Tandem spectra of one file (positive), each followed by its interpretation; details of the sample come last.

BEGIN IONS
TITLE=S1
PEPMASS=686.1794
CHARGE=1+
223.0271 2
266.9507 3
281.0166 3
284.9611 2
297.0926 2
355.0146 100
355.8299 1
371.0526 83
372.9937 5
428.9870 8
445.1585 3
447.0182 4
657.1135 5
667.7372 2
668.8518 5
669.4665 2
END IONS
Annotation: Reads as siloxane background ion. This scan alone may not settle the call. RT 16.0 min.

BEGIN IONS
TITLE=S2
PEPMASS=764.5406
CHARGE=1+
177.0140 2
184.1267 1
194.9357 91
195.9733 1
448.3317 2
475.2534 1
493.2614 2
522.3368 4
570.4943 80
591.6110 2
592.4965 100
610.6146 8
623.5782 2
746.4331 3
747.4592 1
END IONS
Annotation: Best ion formula, uncertain: C40H79NO10P+. This scan alone may not settle the call. RT 16.0 min.

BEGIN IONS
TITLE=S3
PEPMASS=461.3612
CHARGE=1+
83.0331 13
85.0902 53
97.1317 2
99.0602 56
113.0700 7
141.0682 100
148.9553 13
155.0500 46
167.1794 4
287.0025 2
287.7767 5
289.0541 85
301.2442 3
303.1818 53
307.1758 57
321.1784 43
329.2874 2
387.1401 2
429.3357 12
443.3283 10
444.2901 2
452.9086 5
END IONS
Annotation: Best ion formula, uncertain: C29H49O4+. This scan alone may not settle the call. Much of the strong signal is not assigned to this ion. RT 16.1 min.

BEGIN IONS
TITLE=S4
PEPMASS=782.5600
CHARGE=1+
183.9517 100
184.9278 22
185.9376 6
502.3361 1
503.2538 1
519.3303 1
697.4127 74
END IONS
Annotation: Best ion formula, uncertain: C44H79NO8P+. The selected precursor is its M+2 isotope peak. RT 16.1 min.

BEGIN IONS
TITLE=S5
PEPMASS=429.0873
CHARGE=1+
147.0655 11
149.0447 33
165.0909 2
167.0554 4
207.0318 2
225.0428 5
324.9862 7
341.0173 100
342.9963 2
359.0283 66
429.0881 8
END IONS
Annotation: Reads as siloxane background ion. RT 16.2 min.

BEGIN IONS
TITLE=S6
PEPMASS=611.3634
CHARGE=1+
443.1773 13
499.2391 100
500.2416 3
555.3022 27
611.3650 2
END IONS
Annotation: Best ion formula, uncertain: C40H52O3P+. RT 16.3 min.
Peaks: 611.3650 C40H52O3P+ (precursor) | 555.3022 C36H44O3P+ (loss of C4H8) | 499.2391 C32H36O3P+ | 443.1773 C28H28O3P+
Ranked candidates for C40H51O3P [M+H]+: CC(C)(C)c1ccc(OP(Oc2ccc(-c3ccccc3)cc2)Oc2ccc(C(C)(C)C)cc2C(C)(C)C)c(C(C)(C)C)c1 (in silico), p=0.10 | other, p=0.90

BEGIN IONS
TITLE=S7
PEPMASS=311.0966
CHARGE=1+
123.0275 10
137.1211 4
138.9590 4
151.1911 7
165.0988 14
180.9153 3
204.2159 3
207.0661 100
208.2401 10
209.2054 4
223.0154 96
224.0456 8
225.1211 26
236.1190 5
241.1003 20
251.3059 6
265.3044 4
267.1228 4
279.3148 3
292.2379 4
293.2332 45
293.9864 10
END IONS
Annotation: Reads as siloxane background ion. This scan alone may not settle the call. RT 16.6 min.

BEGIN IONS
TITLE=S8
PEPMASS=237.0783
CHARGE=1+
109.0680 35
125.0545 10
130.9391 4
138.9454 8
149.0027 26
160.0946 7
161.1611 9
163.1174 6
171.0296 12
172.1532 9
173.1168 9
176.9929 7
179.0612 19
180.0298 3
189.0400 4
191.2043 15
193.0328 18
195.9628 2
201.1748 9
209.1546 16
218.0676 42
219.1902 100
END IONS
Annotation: Best ion formula, uncertain: C12H14ClN2O+. This scan alone may not settle the call. Much of the strong signal is not assigned to this ion. RT 16.6 min.

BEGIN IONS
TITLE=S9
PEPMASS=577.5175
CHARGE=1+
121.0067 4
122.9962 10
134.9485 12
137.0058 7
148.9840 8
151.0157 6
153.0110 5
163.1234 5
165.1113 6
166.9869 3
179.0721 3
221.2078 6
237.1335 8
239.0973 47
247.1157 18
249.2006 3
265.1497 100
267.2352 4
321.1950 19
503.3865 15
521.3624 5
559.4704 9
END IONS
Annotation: Ion formula C37H69O4+; adduct and structure open. This scan alone may not settle the call. Much of the strong signal is not assigned to this ion. RT 16.7 min.

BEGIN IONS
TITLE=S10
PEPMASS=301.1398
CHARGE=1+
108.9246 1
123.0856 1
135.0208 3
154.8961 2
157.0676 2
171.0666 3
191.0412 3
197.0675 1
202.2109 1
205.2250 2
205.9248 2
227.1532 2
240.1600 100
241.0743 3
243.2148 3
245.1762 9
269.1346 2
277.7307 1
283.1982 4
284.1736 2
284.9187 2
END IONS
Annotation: Ion formula C16H22NaO4+; adduct and structure open. This ion alone may not settle the call. RT 16.8 min.

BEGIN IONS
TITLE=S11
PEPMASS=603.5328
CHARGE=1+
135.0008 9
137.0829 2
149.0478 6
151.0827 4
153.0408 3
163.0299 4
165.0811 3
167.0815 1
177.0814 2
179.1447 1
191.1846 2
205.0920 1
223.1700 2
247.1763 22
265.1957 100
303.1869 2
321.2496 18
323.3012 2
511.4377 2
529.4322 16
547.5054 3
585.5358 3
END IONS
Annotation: Best ion formula, uncertain: C39H71O4+. RT 16.9 min.
Peaks: 265.1957 C20H25+

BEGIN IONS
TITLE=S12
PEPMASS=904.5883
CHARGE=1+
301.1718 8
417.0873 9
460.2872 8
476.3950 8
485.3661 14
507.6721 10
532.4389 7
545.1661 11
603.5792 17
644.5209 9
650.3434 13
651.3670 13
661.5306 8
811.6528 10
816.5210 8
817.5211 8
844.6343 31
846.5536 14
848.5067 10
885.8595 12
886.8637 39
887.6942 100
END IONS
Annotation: Best ion formula, uncertain: C47H87NO13P+. This scan alone may not settle the call. Much of the strong signal is not assigned to this ion. RT 16.9 min.

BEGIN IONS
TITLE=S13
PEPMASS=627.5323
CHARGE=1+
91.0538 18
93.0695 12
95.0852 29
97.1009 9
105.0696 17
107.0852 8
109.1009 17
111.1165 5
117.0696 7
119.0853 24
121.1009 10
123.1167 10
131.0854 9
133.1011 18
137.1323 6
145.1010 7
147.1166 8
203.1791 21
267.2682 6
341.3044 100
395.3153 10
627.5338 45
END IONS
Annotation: Best ion formula, uncertain: C41H71O4+. RT 17.0 min.
Peaks: 627.5338 C41H71O4+ (precursor) | 395.3153 C24H43O4+ | 341.3044 C21H41O3+ | 267.2682 C18H35O+ | 203.1791 C15H23+ | 147.1166 C11H15+ | 145.1010 C11H13+ | 137.1323 C10H17+ | 133.1011 C10H13+ | 131.0854 C10H11+ | 123.1167 C9H15+ | 121.1009 C9H13+ | 119.0853 C9H11+ | 117.0696 C9H9+ | 111.1165 C8H15+ | 109.1009 C8H13+ | 107.0852 C8H11+ | 105.0696 C8H9+ | 97.1009 C7H13+ | 95.0852 C7H11+ | 93.0695 C7H9+ | 91.0538 C7H7+

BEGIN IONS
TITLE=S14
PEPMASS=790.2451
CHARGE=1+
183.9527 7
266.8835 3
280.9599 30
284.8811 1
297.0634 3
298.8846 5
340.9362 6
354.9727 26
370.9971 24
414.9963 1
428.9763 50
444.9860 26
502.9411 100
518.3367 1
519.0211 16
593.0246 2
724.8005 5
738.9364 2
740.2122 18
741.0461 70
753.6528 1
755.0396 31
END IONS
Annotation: Reads as siloxane background ion. This scan alone may not settle the call. RT 17.0 min.

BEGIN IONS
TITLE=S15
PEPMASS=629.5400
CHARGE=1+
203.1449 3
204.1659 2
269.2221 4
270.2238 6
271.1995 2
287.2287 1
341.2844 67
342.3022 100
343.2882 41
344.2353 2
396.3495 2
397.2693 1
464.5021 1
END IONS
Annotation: Best ion formula, uncertain: C41H71O4+. The selected precursor is its M+2 isotope peak. RT 17.1 min.

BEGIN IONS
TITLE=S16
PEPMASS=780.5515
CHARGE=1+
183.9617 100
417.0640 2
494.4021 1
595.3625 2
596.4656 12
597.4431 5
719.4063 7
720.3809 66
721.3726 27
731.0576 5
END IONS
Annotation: Ion formula C44H79NO8P+; adduct and structure open. This scan alone may not settle the call. Much of the strong signal is not assigned to this ion. RT 17.1 min.

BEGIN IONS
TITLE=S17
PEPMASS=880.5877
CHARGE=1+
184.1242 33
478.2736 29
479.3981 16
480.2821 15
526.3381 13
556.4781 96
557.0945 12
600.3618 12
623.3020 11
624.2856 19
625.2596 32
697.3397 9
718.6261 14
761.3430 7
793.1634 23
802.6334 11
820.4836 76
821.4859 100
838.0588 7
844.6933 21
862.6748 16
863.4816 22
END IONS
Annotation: Best ion formula, uncertain: C45H87NO13P+. RT 17.2 min.

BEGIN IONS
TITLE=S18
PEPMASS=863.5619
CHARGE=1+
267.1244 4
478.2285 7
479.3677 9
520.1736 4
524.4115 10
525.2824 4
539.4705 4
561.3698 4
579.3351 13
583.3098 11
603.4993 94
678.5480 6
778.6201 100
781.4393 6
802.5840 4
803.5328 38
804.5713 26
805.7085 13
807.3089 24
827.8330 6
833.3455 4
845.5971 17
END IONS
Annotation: Best ion formula, uncertain: C45H84O13P+. This scan alone may not settle the call. Much of the strong signal is not assigned to this ion. RT 17.2 min.

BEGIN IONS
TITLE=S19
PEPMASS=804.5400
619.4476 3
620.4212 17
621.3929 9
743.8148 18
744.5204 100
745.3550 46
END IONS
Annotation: Ion formula C44H78NNaO8P+; adduct and structure open. The selected precursor is its M+2 isotope peak. RT 17.4 min.

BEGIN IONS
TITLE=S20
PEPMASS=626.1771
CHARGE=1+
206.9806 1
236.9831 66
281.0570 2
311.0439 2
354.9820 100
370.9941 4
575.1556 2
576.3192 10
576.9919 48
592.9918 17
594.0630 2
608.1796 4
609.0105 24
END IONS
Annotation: Reads as siloxane background ion. This scan alone may not settle the call. RT 17.5 min.

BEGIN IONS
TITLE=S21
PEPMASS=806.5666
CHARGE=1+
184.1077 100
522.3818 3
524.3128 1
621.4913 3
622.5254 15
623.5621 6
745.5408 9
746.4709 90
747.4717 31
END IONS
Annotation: Best ion formula, uncertain: C46H81NO8P+. This scan alone may not settle the call. Much of the strong signal is not assigned to this ion. RT 17.7 min.

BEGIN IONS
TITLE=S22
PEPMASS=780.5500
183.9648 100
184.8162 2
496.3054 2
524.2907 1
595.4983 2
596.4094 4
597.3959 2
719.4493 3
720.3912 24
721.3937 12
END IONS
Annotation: Ion C44H79NO8P+, likely [M+H]+ of C44H78NO8P; structure open. RT 17.8 min.
Peaks: 183.9648 C2H3NO7P+

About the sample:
Organism: Homo sapiens
Mass spectrometer: LTQ Velos ETD
Sample metadata: method: LC-MS/MS lipidomics positive mode; material: blood plasma; clinical group: undiagnosed disease network participant (proband or relative)
Study: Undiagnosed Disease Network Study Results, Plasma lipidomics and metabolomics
